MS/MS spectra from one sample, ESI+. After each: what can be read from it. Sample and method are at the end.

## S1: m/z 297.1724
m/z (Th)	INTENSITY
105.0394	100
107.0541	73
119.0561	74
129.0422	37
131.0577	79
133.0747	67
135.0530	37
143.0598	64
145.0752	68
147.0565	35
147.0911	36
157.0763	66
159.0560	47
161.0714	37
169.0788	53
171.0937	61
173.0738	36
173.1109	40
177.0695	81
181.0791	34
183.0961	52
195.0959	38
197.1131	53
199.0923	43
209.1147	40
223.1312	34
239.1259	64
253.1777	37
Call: No annotation. RT 263 s.

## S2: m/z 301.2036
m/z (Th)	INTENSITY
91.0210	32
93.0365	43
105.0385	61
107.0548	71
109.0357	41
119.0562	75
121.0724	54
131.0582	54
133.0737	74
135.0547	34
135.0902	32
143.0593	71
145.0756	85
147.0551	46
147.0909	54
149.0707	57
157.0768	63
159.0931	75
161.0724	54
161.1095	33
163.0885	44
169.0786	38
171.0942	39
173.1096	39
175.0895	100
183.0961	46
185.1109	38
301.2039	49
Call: Not annotated. RT 264 s.

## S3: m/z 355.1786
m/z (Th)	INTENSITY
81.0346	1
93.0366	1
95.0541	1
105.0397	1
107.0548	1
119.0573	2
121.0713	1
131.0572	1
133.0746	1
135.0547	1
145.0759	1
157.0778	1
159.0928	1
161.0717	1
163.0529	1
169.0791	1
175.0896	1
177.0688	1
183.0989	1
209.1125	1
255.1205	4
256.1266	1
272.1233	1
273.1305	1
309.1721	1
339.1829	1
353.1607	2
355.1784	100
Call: Precursor loses CH2O2 to 309.1721. RT 265 s.

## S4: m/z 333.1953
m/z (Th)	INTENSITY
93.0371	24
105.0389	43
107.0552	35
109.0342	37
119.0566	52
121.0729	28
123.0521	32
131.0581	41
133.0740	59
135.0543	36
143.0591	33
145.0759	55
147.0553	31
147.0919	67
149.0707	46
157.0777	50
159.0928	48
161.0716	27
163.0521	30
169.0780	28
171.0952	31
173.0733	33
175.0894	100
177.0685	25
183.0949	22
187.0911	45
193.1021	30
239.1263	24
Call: Not annotated. RT 265 s.

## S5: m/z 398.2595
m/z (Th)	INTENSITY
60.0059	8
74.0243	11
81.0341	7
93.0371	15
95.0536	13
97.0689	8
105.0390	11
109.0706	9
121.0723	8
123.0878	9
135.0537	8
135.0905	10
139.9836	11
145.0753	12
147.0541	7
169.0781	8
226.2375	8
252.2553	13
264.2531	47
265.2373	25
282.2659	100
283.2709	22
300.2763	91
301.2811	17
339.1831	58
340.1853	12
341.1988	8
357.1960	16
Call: By mass alone: 81.0341 C5H5O+. RT 269 s.

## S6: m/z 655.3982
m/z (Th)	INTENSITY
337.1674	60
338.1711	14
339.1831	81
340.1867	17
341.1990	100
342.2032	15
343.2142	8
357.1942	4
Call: Tentative composition C40H56NaO6+. RT 279 s.

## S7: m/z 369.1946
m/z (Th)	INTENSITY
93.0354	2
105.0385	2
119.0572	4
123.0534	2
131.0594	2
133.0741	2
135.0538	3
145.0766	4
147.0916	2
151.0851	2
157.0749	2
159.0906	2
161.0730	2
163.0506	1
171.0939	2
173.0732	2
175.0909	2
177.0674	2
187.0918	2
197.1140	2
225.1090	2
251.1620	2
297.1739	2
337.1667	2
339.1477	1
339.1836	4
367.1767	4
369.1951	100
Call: Precursor loses CH2O to 339.1836, CH4O to 337.1667. RT 283 s.

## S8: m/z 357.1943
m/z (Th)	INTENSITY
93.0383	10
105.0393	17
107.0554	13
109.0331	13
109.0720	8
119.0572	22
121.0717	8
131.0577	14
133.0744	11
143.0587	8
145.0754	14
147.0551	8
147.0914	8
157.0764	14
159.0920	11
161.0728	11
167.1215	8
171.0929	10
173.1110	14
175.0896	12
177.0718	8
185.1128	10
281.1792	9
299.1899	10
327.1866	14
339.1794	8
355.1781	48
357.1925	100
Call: No confident match or formula. RT 290 s.

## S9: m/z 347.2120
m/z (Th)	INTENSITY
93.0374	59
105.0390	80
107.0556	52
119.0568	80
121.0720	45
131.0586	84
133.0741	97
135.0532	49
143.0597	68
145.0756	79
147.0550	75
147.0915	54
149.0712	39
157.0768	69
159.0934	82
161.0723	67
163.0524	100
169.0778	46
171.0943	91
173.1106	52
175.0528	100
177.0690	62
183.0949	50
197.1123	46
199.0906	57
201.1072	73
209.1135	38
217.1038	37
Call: No annotation. RT 292 s.

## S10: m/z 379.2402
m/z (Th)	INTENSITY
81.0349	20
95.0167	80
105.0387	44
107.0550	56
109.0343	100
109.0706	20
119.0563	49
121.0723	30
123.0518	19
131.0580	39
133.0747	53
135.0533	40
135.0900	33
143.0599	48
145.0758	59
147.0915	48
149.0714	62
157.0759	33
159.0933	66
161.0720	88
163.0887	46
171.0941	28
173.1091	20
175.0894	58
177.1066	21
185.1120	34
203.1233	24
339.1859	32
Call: Unassigned. RT 293 s.

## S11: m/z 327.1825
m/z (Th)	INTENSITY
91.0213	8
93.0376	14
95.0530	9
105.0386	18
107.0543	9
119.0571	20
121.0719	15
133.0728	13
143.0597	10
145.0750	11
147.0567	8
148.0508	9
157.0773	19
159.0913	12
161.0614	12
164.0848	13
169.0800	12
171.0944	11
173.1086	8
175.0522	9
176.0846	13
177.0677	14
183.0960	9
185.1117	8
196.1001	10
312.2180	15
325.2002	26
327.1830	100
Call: Unassigned. RT 294 s.

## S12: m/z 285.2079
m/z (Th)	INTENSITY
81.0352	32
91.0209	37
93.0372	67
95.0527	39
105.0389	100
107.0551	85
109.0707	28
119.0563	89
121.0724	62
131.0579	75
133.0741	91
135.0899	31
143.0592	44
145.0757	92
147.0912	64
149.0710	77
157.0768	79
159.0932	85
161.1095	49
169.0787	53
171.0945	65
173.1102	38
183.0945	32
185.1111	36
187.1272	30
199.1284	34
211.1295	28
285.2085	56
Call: Unassigned. RT 295 s.

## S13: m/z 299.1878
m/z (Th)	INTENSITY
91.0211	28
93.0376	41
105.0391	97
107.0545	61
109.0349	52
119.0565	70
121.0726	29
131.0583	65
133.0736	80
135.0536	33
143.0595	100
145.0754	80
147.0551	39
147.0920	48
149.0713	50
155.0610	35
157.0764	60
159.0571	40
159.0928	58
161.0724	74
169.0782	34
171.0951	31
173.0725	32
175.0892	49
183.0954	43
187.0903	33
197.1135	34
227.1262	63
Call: No confident match or formula. RT 296 s.

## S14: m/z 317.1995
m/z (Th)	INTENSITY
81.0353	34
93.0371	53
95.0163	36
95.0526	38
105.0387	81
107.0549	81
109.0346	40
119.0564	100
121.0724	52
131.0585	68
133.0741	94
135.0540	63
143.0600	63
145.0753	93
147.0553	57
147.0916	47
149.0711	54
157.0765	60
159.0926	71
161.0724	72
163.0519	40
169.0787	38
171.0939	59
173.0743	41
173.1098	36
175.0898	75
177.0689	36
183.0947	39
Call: Not annotated. RT 297 s.

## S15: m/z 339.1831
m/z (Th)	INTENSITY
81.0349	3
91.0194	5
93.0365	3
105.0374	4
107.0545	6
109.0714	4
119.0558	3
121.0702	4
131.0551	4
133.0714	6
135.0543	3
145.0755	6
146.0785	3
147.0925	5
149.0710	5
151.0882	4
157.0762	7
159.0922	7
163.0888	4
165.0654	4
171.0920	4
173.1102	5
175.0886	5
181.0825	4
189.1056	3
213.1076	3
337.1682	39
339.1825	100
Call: By mass alone: 171.0920 C11H11N2+. RT 305 s.

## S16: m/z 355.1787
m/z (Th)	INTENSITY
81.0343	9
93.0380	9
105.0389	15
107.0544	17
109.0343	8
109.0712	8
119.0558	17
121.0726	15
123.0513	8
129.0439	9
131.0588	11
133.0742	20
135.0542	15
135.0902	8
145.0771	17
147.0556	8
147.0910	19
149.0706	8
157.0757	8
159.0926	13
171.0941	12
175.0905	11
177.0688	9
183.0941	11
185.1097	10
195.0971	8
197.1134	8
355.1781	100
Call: No confident match or formula. RT 306 s.

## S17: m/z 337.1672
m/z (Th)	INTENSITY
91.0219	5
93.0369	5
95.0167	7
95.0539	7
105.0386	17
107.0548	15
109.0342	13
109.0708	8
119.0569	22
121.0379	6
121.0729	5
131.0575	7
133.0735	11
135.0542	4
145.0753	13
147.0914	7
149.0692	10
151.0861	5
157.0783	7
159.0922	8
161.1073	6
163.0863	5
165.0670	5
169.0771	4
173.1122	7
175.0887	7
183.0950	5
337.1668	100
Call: By mass alone: 161.1073 C10H13N2+. RT 310 s.

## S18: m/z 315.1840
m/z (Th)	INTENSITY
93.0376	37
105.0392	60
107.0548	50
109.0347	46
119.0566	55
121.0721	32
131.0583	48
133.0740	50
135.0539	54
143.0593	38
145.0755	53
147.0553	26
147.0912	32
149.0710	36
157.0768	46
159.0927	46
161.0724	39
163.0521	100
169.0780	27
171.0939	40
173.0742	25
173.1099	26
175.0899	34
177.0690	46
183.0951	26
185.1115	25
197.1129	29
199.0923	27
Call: No confident match or formula. RT 310 s.

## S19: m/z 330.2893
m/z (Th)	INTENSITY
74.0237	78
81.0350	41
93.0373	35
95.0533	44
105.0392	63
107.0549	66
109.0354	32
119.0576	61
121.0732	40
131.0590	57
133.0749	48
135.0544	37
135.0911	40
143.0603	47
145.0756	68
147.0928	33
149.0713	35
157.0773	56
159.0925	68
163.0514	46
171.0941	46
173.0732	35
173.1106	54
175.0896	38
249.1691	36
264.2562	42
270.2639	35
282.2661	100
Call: By mass alone: 135.0911 C8H11N2+, 74.0237 C2H4NO2+. RT 310 s.

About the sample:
Sample origin: Sarcophyton trocheliophorum
Acquired on: maXis
Run details: method: C18 reverse phase, ESI positive, maXis; extract: dichloromethane-methanol (1:1); setting: West Channel; latitude and longitude as deposited: 7.54 N, 134.47 E; material: soft coral crude extract
Data set: Sarcophyton coral samples from Palau
MassIVE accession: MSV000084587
